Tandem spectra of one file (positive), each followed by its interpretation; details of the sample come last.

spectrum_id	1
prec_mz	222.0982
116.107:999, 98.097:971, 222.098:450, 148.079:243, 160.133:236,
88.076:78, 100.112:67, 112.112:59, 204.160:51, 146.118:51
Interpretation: Best ion formula, uncertain: C9H20NOS2+. This spectrum alone may not be enough to confirm it. Estimated probability 0.68. RT = 1.0 min.
Chance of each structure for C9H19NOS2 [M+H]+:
  11% CC(O)CN1CC(C)SSC(C)C1 (in silico)
  89% not listed

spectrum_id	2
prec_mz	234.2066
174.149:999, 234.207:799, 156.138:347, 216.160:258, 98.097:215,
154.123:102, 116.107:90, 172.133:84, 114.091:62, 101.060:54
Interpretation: Composition C12H28NO3+; not identified further. This scan alone may not settle the call. Estimated probability 0.98. RT = 1.0 min

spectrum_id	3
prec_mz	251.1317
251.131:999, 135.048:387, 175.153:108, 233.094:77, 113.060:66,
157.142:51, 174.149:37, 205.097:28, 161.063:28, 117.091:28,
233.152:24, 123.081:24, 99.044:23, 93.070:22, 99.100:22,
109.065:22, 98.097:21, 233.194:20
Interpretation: Fragments with one fitting formula: 174.149 C9H20NO2+, 117.091 C6H13O2+, 98.097 C6H12N+, 93.070 C7H9+. Formula: undetermined. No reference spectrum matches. RT = 1.1 min

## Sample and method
Source given for the study: environmental samples
Acquired on: Q Exactive
Study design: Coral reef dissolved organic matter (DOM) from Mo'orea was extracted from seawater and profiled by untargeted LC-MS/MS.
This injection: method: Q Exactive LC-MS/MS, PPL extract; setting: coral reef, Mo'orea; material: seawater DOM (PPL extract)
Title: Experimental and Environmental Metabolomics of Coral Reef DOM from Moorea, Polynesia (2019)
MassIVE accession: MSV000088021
